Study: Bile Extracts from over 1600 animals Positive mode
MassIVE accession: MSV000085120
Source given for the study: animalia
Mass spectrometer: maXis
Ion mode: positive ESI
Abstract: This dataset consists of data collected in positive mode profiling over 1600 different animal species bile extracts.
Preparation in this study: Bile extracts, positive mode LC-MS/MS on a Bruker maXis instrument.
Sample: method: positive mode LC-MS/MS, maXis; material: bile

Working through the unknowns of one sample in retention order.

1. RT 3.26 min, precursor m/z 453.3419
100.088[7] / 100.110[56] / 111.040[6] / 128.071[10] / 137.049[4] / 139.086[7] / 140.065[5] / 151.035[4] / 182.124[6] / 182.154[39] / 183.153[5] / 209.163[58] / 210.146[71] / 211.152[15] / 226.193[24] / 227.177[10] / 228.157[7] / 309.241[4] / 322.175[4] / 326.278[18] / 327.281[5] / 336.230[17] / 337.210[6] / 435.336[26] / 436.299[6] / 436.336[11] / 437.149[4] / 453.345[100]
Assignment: Small ions: 139.086 C7H11N2O+, 128.071 C6H10NO2+.

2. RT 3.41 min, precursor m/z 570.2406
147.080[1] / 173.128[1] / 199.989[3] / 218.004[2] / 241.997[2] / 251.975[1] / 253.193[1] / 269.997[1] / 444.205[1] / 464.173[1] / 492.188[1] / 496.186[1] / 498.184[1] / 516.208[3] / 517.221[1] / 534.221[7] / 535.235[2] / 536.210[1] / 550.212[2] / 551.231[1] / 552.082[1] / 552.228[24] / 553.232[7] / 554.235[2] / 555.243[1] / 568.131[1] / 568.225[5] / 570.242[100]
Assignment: Tentative formulas, best first: C27H35F3N3O7+ 0.11. Losses from the precursor: H2O to 552.228, 2 H2O to 534.221, 3 H2O to 516.208.

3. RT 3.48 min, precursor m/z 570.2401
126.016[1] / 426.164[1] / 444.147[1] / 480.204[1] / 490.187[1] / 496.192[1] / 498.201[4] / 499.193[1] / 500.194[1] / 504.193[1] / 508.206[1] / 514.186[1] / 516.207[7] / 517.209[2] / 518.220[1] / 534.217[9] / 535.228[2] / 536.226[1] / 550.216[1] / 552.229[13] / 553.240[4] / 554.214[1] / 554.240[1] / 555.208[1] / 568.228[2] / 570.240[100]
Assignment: Losses from the precursor: H2O to 552.229, 2 H2O to 534.217, 3 H2O to 516.207.

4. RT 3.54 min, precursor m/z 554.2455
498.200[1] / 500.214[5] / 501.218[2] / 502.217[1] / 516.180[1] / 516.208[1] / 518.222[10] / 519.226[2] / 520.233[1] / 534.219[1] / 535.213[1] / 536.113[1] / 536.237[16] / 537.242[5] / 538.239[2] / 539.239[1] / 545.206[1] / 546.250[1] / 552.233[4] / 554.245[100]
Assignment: Losses from the precursor: 2 H2O to 518.222, 3 H2O to 500.214.

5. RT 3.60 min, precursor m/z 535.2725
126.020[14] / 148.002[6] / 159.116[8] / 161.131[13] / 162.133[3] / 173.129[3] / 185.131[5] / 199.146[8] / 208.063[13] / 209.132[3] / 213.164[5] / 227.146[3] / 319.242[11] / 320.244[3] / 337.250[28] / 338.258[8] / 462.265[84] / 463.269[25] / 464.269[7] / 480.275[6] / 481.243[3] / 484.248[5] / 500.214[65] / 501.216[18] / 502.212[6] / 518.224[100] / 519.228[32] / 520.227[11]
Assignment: Small ions: 161.131 C12H17+, 159.116 C12H15+.

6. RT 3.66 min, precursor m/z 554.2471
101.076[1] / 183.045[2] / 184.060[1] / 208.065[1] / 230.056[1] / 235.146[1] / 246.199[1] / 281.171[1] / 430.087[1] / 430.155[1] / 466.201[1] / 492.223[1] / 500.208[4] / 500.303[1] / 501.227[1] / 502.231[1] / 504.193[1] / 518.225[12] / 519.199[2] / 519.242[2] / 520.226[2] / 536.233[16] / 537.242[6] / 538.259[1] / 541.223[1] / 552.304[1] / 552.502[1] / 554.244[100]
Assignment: Tentative formulas, best first: C30H37FN3O4S+ 0.10. Losses from the precursor: 2 H2O to 518.225.

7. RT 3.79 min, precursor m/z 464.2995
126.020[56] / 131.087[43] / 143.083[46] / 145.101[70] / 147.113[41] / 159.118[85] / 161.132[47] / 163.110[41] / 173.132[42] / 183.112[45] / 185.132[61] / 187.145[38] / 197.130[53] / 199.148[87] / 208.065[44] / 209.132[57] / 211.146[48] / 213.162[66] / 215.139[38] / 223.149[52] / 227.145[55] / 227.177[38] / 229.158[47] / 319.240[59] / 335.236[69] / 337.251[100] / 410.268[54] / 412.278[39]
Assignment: Likely formula C26H41NO6 ([M+H]+, ion C26H42NO6+).

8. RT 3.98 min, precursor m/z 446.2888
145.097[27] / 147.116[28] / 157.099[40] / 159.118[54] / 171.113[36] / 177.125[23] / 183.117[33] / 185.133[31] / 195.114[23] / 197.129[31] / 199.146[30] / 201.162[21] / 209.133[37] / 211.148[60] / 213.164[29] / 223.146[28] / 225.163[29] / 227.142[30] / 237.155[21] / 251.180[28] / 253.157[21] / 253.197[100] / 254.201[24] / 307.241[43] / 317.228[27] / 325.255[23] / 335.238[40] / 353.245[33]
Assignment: Composition C26H40NO5+; not identified further.

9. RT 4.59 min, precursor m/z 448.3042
105.068[26] / 133.100[39] "C10H13+" / 145.097[33] / 147.117[46] "C11H15+" / 158.080[51] "C7H12NO3+" / 159.116[56] "C12H15+" / 161.132[71] "C12H17+" / 163.112[26] "C11H15O+" / 173.129[30] / 175.146[44] / 177.127[39] "C12H17O+" / 185.133[23] / 187.147[25] "C14H19+" / 199.147[37] "C15H19+" / 201.163[44] "C15H21+" / 209.133[24] / 211.148[31] "C16H19+" / 213.164[57] / 215.177[41] / 227.177[24] / 229.155[24] / 243.175[24] / 319.243[26] / 321.254[58] "C24H33+" / 337.252[52] "C24H33O+" / 339.266[100] "C24H35O+" / 412.288[43] / 414.302[72]
Assignment: Tentatively glycocholic acid, CC(CCC(=O)NCC(=O)O)C1CCC2C3C(O)CC4CC(O)CCC4(C)C3CC(O)C12C or a related isomer (C26H43NO6, [M+H-H2O]+). Likely class: Steroids and steroid derivatives. Estimated probability 0.65.

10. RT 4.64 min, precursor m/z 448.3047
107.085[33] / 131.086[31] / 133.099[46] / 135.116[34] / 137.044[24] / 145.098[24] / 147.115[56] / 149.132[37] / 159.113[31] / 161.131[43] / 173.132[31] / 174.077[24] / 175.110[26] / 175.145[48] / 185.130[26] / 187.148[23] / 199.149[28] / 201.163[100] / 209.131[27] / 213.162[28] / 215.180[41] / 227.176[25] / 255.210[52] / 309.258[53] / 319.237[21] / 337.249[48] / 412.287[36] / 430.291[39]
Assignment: Composition C26H42NO5+; not identified further. This scan alone may not settle the call.

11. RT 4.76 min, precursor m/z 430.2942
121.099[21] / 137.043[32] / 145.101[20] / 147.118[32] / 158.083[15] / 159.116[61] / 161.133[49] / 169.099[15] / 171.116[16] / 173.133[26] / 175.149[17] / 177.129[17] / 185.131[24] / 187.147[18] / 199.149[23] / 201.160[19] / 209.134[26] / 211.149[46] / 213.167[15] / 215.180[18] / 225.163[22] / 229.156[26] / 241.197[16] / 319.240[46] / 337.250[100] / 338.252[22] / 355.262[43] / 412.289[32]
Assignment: Composition C26H40NO4+; not identified further. This scan alone may not settle the call.

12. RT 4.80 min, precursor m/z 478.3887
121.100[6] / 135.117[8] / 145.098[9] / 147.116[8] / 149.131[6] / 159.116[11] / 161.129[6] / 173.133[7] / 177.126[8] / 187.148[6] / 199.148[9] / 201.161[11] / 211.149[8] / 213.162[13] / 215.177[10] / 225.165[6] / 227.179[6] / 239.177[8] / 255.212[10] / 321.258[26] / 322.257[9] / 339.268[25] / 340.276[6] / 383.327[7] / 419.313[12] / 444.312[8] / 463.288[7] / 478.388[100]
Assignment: Tentative composition C29H52NO4+.

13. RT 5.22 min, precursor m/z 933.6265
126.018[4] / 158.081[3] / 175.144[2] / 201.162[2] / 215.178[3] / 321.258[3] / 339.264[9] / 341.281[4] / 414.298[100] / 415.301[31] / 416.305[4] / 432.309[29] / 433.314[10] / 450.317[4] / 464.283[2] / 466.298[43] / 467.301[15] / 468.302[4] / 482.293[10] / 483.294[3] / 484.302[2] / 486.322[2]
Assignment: Tentative composition C52H87N2O12+. What was isolated is the M+2 isotope of that ion. Estimated probability 0.81.

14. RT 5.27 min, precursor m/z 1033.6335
271.204[3] / 365.318[27] "C27H41+" / 366.323[8] / 383.329[100] "C27H43O+" / 384.332[30] / 385.336[4] / 401.339[32] "C27H45O2+" / 402.344[9] / 419.350[3] / 463.287[12] / 464.291[4] / 481.296[53] / 482.300[15] / 483.300[5] / 855.711[2] / 873.720[2]
Assignment: Tentative composition C54H97O14S2+. Estimated probability 0.57.

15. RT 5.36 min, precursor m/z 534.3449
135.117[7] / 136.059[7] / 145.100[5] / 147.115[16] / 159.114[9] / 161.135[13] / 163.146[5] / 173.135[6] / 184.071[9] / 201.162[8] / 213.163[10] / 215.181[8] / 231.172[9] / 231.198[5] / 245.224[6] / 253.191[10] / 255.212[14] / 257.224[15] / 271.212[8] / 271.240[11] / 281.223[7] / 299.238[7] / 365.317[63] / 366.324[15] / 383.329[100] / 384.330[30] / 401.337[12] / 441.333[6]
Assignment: Composition C27H52NO7S+; not identified further. This scan alone may not settle the call.

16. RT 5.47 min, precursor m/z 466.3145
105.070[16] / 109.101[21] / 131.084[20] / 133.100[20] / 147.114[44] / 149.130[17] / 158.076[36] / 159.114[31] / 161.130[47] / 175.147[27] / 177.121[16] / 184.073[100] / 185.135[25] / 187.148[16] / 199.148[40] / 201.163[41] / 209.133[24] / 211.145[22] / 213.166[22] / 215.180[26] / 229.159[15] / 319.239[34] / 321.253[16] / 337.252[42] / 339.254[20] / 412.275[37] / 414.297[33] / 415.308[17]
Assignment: Small ions: 133.100 C10H13+, 109.101 C8H13+.

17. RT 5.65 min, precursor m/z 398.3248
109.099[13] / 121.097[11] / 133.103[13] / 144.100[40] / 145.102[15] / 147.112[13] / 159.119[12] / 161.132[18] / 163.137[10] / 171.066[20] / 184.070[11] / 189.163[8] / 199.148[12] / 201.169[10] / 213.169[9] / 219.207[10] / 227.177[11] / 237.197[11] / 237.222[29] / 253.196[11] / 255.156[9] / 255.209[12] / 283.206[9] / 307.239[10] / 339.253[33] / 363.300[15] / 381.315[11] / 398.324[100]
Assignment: Tentative composition C23H44NO4+. This scan alone may not settle the call.

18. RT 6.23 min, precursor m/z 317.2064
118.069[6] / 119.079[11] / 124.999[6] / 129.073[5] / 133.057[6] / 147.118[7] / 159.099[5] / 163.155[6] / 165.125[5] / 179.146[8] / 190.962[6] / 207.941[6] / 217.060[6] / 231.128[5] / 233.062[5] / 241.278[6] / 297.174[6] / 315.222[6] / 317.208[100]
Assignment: Tentative composition C18H30NaO3+. This ion alone may not settle the call.

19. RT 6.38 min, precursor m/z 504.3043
104.106[7] "C5H14NO+" / 105.033[14] "C7H5O+" / 120.961[7] / 123.114[5] / 163.011[5] / 164.007[6] "C2H8NNaO4P+" / 176.998[4] / 184.070[30] / 194.999[34] / 224.095[4] / 238.123[12] / 240.229[4] / 334.297[4] / 341.252[10] / 341.304[63] "C21H41O3+" / 342.262[6] "C19H36NO4+" / 342.311[6] / 355.238[4] / 381.292[10] / 443.249[27] "C21H41NaO6P+ (C2H7NO lost)" / 444.229[5] / 445.270[7] "C23H42O6P+ (H6NNaO lost)" / 461.118[5] / 461.195[8] / 461.260[100] "C21H43NaO7P+ (C2H5N lost)" / 462.203[6] / 462.269[29] / 488.270[5] "C22H44NNaO7P+ (CH4 lost)"
Assignment: A weak lead: LPE 18:0, C23H48NO7P, [M+Na]+. Estimated probability 0.65.
